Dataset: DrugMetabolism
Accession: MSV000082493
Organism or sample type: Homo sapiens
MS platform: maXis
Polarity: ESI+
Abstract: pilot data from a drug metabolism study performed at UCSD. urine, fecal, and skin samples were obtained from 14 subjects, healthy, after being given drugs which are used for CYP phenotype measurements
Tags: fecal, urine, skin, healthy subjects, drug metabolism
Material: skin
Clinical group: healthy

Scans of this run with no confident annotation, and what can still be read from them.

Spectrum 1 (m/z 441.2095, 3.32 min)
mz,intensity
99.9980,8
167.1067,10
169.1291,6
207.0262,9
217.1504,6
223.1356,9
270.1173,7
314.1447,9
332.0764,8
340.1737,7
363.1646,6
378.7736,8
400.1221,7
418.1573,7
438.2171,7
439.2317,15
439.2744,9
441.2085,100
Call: Tentative composition C20H34NaO9+. A better scan would help confirm this.

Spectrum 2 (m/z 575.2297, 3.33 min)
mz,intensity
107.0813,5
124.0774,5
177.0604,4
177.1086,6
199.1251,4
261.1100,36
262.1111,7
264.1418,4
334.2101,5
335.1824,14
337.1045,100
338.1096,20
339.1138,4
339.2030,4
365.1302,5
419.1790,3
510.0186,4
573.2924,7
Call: Tentative composition C31H36NaO9+.

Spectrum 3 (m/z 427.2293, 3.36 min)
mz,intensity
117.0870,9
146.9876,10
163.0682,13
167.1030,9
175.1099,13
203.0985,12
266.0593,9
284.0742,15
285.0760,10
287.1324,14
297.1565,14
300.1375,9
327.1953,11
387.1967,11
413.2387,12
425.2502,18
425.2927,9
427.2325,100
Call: Composition C20H36NaO8+; not identified further. This ion alone may not settle the call.

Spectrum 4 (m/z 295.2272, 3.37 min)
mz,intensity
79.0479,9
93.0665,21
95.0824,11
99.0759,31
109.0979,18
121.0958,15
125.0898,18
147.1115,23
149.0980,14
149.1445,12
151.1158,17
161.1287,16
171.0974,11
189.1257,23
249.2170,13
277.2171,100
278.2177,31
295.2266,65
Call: Composition C18H31O3+; not identified further. Much of the strong signal is not assigned to this ion.

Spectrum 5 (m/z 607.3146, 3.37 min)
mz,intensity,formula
229.0704,5,
251.0947,3,
261.1057,4,C10H17N2O6+
269.1060,4,
287.1196,5,
333.1662,4,
365.1444,5,
366.1435,6,C20H20N3O4+
367.1060,5,C18H15N4O5+
367.1806,3,
367.2107,3,
369.1941,46,
370.2000,9,
387.2060,100,
388.2094,6,
389.2051,5,
605.3287,6,
607.3165,57,precursor
Call: Tentative composition C33H43N4O7+. A better scan would help confirm this.

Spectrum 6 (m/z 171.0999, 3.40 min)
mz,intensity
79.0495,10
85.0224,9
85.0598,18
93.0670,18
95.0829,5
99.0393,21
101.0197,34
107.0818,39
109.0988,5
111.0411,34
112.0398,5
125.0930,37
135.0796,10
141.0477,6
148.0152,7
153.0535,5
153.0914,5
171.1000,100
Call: Composition C9H15O3+; not identified further. A better scan would help confirm this. Much of the strong signal is not assigned to this ion.

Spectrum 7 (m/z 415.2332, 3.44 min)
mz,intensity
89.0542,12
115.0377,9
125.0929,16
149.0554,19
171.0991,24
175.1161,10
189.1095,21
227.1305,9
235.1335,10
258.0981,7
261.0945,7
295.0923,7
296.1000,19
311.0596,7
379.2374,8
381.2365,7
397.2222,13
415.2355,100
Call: Composition C21H35O8+; not identified further. A better scan would help confirm this.

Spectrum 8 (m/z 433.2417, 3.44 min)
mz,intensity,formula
125.0939,9,C8H13O+
147.1048,7,
171.0959,18,
189.1114,17,C9H17O4+
227.1271,61,C12H19O4+
228.1298,19,
245.1388,100,C12H21O5+
249.1055,10,
335.1500,7,C18H23O6+ loss of C3H14O3
346.1666,8,
367.1185,8,
377.1589,8,
397.2244,32,C21H33O7+ loss of 2 H2O
398.2216,8,
415.2274,30,C21H35O8+ loss of H2O
417.2361,10,
431.2024,13,
431.2312,16,
Call: Tentative composition C21H37O9+.

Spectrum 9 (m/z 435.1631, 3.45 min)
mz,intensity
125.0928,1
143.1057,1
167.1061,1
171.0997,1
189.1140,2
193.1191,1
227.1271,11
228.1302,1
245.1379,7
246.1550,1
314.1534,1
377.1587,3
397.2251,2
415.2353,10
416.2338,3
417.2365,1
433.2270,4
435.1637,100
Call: Tentative composition C20H28NaO9+. A better scan would help confirm this.

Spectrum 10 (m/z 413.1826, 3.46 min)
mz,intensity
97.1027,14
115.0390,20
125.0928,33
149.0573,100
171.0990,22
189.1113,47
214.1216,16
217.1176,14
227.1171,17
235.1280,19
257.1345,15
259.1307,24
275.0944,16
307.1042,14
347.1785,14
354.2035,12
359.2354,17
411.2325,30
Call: Tentative composition C20H29O9+. A better scan would help confirm this. Much of the strong signal is not assigned to this ion.

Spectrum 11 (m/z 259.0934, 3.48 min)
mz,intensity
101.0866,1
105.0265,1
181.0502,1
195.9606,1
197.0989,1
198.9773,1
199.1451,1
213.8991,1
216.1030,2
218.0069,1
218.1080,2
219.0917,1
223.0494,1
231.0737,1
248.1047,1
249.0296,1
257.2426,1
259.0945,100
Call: Tentative composition C13H16NaO4+. A better scan would help confirm this.

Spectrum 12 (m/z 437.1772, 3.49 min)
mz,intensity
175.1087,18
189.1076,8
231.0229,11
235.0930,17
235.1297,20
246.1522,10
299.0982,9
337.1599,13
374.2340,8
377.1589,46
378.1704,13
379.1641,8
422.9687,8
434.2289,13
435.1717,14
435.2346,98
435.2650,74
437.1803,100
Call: Tentative composition C20H30NaO9+. A better scan would help confirm this.

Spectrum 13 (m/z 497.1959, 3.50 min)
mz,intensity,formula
175.1108,11,C12H15O+
183.1032,8,
235.1369,16,
253.1041,8,
259.1021,11,C8H19O9+
261.1079,63,C13H18NaO4+
262.1153,15,
271.1393,7,C10H23O8+
377.1609,16,C20H25O7+
387.6686,7,
404.2644,8,
437.1756,19,C20H30NaO9+ loss of C2H4O2
488.0065,8,
494.2783,8,
495.1782,8,
495.2133,12,
495.3254,18,
497.1979,100,precursor
Call: Tentative composition C22H34NaO11+. A better scan would help confirm this.

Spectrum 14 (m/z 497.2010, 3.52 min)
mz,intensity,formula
135.0811,10,C9H11O+
179.1077,8,C11H15O2+
259.0928,73,
260.0979,17,
261.1100,94,
291.1948,14,
317.1382,16,
326.2174,12,
377.1555,26,
378.1600,8,
437.1792,45,
438.1754,10,
448.5431,17,
494.3143,10,
494.9404,14,
495.1838,12,
495.2965,15,
497.1977,100,precursor
Call: Tentative composition C22H34NaO11+. A better scan would help confirm this.

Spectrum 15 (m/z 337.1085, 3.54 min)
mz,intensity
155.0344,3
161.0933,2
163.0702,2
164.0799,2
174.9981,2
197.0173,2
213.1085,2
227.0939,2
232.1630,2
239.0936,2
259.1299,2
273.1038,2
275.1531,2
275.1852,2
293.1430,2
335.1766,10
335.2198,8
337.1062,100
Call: No confident formula. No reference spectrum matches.

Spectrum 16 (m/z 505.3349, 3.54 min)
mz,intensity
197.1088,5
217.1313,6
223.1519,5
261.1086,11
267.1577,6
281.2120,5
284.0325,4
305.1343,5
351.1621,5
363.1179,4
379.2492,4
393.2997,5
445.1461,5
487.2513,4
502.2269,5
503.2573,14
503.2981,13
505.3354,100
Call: Tentative composition C24H50NaO9+. This ion alone may not settle the call.

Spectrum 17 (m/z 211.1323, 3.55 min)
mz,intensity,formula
81.0263,10,
83.0448,10,
105.0283,13,
119.0847,5,C9H11+ loss of C3H8O3
137.0938,6,C9H13O+ loss of C3H6O2
141.0255,6,
149.0578,100,C9H9O2+ loss of C3H10O
153.0903,6,C9H13O2+ loss of C3H6O
161.0619,6,
170.0628,7,
175.1098,10,C12H15O+ loss of 2 H2O
184.1086,6,
192.0194,7,
193.1031,7,
193.1318,12,
196.1100,5,
199.1073,10,
211.1300,45,precursor
Call: Tentative composition C12H19O3+.

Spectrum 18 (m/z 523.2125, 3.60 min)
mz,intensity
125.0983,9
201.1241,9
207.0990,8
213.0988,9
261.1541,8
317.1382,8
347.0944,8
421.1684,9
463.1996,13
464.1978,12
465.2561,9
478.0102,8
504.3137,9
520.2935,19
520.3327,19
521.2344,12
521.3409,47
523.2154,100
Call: Tentative composition C24H36NaO11+. A better scan would help confirm this.

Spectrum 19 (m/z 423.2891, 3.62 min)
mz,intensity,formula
123.0385,3,
125.0947,5,C8H13O+
130.0637,3,
145.1002,3,
180.9909,5,
189.1219,3,
240.2321,100,C15H30NO+
241.2315,14,
271.2057,4,
302.1259,4,
323.1943,4,
349.2117,3,
383.1655,5,
407.2336,4,
421.2178,9,
421.2499,19,
421.2889,14,
423.2869,26,precursor
Call: Likely CCCCCCCCCCCC(=O)NCCC[N+](C)(C)CC(O)CS(=O)(=O)[O-] or a close isomer (C20H42N2O5S, [M+H]+).
Structure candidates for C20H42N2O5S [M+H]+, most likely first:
CCCCCCCCCCCC(=O)NCCC[N+](C)(C)CC(O)CS(=O)(=O)[O-]: 72%
other: 28%

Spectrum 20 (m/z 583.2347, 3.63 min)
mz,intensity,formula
125.0547,5,
195.1429,4,
298.1598,4,
310.2087,4,
337.1041,8,
347.1907,6,
371.1886,6,C15H31O10+
403.1741,7,C20H28NaO7+
439.1902,4,
463.1954,9,
523.2148,30,
524.2260,11,
525.2322,5,
580.2888,6,
580.3562,19,
581.3030,9,
581.3660,17,
583.2364,100,precursor
Call: Tentative composition C26H40NaO13+. A better scan would help confirm this.

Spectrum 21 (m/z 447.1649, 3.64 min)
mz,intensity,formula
89.0555,34,
105.0311,15,
117.0715,7,
149.0214,65,C8H5O3+
149.0587,100,C9H9O2+
150.0626,32,
193.0883,35,
223.1002,8,
249.1465,8,C15H21O3+
252.0721,8,
265.0923,8,C10H17O8+
281.1075,13,
320.1738,7,
327.1461,12,
342.0986,8,
363.1536,9,
445.2508,20,
445.3056,7,
Call: C23H27O9+; most likely C23H26O9 as [M+H]+. No structure assigned. A better scan would help confirm this.
Structure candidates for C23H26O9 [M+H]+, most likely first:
O=C(OCCOCCOC(=O)c1ccccc1C(=O)OCCOCCO)c1ccccc1 (in silico): 12%
other: 88%

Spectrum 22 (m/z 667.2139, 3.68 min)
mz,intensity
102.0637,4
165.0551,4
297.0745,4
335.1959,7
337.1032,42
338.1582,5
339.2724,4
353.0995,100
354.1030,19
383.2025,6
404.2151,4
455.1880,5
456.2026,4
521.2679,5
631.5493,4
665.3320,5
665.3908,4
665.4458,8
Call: No confident formula. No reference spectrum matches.

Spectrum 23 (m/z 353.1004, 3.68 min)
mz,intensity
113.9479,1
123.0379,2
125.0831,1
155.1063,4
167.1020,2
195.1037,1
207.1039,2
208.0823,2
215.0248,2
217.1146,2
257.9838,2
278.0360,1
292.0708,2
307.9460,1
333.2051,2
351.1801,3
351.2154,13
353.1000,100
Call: Tentative composition C18H18NaO6+. This ion alone may not settle the call.

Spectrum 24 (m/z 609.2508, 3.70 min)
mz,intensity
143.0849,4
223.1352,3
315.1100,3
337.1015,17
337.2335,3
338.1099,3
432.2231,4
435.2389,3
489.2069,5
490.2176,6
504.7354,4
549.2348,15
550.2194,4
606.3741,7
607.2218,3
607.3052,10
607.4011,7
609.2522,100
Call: Tentative composition C28H42NaO13+. A better scan would help confirm this.

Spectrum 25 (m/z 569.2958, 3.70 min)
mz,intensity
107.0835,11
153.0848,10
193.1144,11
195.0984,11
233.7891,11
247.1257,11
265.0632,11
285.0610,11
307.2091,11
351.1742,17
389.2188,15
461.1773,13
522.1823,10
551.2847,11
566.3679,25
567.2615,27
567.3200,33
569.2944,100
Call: Precursor loses H2O to 551.2847. No confident formula. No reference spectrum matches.
